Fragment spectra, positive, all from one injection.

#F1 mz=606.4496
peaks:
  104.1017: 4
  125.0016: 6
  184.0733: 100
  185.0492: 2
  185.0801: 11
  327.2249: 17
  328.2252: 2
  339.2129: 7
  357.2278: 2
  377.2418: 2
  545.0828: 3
Tentatively the lipid LPC 24:1 (C32H64NO7P, [M+H]+). Another ion of the same compound would help confirm this. It comes off at 454 s.
Peaks: 184.0733 = C5H15NO4P+ | 185.0801 = C9H13O4+

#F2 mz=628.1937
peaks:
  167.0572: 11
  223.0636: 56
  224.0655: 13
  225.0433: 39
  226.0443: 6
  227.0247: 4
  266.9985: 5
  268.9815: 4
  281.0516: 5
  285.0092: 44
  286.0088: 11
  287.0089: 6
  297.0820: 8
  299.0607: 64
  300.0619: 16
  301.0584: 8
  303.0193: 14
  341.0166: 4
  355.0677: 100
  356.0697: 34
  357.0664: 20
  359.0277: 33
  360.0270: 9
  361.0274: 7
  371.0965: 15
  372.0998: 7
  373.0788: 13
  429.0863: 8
Likely siloxane background ion. It comes off at 485 s.

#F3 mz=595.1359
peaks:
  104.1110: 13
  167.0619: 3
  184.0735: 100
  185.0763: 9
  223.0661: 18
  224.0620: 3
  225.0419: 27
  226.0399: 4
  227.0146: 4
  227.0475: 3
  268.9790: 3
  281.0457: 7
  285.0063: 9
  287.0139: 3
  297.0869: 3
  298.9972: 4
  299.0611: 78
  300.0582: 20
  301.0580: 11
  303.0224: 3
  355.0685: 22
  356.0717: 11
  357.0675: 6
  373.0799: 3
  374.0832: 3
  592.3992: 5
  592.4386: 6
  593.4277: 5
Likely siloxane background ion. This scan alone may not settle the call. It comes off at 439 s.

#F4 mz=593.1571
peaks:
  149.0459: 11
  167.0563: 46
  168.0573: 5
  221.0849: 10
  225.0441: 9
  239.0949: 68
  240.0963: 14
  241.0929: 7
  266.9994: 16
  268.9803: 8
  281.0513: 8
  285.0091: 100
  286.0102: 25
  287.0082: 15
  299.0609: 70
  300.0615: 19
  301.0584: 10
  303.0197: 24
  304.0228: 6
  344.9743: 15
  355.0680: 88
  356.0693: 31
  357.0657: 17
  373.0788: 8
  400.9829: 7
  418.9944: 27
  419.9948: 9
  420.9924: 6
Likely siloxane background ion. It comes off at 487 s.

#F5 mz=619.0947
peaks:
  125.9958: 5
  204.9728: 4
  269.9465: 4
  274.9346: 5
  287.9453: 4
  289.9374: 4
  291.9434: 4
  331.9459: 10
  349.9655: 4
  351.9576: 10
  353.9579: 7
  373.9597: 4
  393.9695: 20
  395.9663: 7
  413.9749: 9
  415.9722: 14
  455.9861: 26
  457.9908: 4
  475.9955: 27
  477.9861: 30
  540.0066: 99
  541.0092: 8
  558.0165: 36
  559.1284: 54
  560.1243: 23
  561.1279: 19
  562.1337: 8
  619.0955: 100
Likely inorganic or metal-containing ion. This scan alone may not settle the call. It comes off at 463 s.

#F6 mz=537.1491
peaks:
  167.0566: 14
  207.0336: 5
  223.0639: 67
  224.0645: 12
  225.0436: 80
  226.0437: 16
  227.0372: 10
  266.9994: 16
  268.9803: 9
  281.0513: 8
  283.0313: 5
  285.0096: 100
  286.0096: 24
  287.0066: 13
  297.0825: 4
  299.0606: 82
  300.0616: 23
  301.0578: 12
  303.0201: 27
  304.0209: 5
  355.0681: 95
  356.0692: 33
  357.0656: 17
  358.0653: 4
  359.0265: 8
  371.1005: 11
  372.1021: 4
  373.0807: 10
Likely siloxane background ion. It comes off at 459 s.

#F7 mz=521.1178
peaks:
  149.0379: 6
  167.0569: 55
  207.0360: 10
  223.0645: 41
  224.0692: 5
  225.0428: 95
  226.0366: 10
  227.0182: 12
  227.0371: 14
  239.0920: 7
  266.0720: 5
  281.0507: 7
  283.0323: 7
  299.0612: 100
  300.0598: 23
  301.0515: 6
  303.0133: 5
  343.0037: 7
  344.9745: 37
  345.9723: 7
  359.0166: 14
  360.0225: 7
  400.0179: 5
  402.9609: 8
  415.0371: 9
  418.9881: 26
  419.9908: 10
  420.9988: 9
Likely siloxane background ion. This scan alone may not settle the call. It comes off at 442 s.

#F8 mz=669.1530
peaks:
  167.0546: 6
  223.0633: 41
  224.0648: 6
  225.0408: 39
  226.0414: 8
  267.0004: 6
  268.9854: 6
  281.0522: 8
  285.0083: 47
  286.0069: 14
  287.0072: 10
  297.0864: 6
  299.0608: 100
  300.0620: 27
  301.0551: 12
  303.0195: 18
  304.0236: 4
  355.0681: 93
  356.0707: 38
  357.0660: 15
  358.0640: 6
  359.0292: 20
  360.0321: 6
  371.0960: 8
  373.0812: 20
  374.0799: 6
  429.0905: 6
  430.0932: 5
Likely siloxane background ion. It comes off at 469 s.

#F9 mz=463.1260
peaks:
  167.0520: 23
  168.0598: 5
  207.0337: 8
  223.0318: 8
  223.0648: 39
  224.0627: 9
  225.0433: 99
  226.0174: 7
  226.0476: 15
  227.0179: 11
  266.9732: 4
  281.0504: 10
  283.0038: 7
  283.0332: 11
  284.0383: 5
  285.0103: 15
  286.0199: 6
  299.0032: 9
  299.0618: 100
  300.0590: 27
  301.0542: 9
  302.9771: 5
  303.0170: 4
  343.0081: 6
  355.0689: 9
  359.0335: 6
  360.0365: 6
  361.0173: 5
No confident formula. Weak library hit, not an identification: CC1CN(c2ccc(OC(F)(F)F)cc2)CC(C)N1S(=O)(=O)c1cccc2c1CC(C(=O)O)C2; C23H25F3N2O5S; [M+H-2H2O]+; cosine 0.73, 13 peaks. It comes off at 476 s.

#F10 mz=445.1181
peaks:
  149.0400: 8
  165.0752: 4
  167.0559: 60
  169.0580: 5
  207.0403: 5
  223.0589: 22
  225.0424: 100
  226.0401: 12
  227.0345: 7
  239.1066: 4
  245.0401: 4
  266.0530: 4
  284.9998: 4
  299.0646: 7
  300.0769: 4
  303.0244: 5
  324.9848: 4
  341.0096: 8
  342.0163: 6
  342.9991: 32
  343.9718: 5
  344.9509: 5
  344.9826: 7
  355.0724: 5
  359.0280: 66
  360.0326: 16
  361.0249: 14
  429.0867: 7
Likely siloxane background ion. It comes off at 468 s.

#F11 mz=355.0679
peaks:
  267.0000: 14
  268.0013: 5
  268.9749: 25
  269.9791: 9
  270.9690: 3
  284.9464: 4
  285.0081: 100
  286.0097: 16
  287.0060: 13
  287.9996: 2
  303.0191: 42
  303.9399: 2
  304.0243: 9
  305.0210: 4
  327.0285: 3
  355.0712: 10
Likely siloxane background ion. It comes off at 458 s.

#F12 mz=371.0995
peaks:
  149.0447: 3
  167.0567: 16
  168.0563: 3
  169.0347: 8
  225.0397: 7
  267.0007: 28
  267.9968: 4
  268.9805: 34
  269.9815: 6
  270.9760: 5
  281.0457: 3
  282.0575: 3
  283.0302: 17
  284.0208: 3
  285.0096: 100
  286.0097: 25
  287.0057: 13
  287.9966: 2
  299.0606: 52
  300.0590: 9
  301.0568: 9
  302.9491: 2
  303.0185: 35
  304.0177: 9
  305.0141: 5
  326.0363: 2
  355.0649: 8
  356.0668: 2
Likely siloxane background ion. It comes off at 490 s.

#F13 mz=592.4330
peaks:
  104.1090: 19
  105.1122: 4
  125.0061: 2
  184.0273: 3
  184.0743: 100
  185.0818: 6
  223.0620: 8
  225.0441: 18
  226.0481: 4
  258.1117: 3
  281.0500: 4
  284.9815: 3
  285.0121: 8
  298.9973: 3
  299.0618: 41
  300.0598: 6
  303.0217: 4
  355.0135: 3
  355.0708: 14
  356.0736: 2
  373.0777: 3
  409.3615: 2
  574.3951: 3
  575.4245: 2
Likely formula C31H62NO7P ([M+H]+, ion C31H63NO7P+). Class: Glycerophospholipids. It comes off at 439 s.
Peaks: 185.0818 = C9H13O4+

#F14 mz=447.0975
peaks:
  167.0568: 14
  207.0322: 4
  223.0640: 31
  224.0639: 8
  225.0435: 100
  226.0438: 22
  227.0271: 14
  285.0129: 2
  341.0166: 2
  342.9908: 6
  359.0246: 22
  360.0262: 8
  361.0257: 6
Likely siloxane background ion. It comes off at 463 s.

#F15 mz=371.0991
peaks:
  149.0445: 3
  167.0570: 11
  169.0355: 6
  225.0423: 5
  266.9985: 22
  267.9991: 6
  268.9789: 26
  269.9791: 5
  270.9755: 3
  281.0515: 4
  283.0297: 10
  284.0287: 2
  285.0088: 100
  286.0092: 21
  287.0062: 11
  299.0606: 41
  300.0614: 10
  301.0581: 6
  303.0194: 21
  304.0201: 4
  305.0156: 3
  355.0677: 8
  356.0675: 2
Likely siloxane background ion. It comes off at 456 s.

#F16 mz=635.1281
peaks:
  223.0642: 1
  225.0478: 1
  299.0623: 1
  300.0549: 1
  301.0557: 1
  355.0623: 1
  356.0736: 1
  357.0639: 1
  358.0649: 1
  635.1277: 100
Likely siloxane background ion. It comes off at 443 s.

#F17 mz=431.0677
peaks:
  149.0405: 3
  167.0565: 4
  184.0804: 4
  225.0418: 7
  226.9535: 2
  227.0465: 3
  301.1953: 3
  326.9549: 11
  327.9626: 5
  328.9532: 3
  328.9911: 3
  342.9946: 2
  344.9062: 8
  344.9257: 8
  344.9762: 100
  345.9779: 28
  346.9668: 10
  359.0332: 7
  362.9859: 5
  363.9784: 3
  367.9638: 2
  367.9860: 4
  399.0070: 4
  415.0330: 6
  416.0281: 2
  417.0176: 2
Likely inorganic or metal-containing ion. It comes off at 445 s.

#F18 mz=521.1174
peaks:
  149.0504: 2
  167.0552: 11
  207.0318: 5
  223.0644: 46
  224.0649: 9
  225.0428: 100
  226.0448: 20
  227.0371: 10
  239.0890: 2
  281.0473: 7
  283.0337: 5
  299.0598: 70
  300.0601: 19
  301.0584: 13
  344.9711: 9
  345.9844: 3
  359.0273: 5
Likely siloxane background ion. It comes off at 495 s.

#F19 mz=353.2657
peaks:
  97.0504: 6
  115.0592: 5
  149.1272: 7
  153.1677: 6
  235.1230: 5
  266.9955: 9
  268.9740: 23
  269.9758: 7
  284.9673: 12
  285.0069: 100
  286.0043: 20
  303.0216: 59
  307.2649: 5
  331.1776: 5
Likely siloxane background ion. It comes off at 427 s.

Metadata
Source given for the study: animalia
Instrument: maXis
Preparation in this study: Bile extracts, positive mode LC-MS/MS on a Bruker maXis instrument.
Method: positive mode LC-MS/MS, maXis
Material: bile
Data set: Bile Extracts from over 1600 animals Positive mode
Tags: Bile Acids, Animals, Bile Salts
MassIVE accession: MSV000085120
